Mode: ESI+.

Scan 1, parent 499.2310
++++, > 50 %: 261.109 [C13H18NaO4+] | ++, 4–15 %: 262.116 [C13H19NaO4+•]	363.080	213.083	98.886	265.144 [C15H21O4+]	175.118	199.152	232.152	364.066	130.056	261.068	155.107 [C9H15O2+]	262.142	282.770	246.078	308.152	432.312	123.042 [C5H8NaO2+]	365.106	370.129	199.116
-> Ion formula probably C26H36NaO8+. (p = 0.60). Observed at 4.9 min.

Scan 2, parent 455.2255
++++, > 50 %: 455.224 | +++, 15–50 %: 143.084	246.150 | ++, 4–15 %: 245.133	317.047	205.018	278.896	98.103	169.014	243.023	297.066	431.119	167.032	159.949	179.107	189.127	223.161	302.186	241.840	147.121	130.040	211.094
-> Ion formula probably C21H36NaO9+. Another ion of the same compound would help confirm this. Observed at 5.2 min.

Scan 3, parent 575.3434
++++, > 50 %: 125.096 [C8H13O+]	227.127 [C12H19O4+]	369.227	387.239	171.102 [C9H15O3+] | +++, 15–50 %: 245.137	415.232	97.102 [C7H13+]	388.238 [C27H32O2+•]	397.225	557.332 [C30H45N4O6+ (H2O lost)]	189.113 | ++, 4–15 %: 296.190 [C19H24N2O+•]	222.983	293.206 [C13H29N2O5+]	539.323 [C30H43N4O5+ (2 H2O lost)]	197.118 [C11H17O3+]	147.117 [C11H15+]	154.098	153.089	119.083	411.149
-> Ion formula probably C30H47N4O7+. (p = 0.58). Observed at 6.1 min.

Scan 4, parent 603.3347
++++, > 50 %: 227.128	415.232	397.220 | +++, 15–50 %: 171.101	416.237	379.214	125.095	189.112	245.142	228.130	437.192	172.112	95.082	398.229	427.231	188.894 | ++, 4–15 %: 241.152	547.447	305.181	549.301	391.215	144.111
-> Ion formula probably C30H51O12+. This scan alone may not settle the call. Observed at 6.2 min.

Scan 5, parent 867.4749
++++, > 50 %: 445.232 [C20H39NaO7P+] | +++, 15–50 %: 446.233 | ++, 4–15 %: 447.244	350.267	537.083	181.116	439.376	389.161	411.293	363.244	205.118	267.161	538.390	353.236	637.389	419.204	434.332	864.836	316.230	352.284	443.256	528.256
-> Tentatively dibutyl 2-dibutoxyphosphorylbutanedioate, CCCCOC(=O)CC(C(=O)OCCCC)P(=O)(OCCCC)OCCCC (C20H39O7P, [2M+Na]+). Another ion of the same compound would help confirm this. (p = 0.53). Observed at 7.9 min.

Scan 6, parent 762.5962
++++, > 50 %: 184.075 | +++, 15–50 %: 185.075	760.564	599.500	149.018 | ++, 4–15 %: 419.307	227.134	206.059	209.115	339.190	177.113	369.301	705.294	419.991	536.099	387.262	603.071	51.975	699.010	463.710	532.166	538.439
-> Ion formula probably C42H85NO8P+. This scan alone may not settle the call. Observed at 8.2 min.

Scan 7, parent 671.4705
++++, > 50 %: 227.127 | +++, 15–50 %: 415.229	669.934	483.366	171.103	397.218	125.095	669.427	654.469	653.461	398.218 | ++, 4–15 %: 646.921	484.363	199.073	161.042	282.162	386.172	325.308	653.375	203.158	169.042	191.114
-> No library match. Formula: undetermined. Losses from the precursor: H2O to 653.461. Observed at 9.7 min.

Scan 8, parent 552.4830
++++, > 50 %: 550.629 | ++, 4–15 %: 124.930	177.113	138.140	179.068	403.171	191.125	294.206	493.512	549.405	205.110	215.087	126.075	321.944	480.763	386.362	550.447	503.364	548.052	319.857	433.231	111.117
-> Ion formula probably C30H66NO7+. This scan alone may not settle the call. Some main peaks are unassigned, so the spectrum may be mixed. Observed at 10.2 min.

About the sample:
Sample origin: Mus musculus
Acquired on: maXis
Sex: female
Health: healthy
Genotype: specific pathogen free
Extract: ethanol-water (9:1)
Method: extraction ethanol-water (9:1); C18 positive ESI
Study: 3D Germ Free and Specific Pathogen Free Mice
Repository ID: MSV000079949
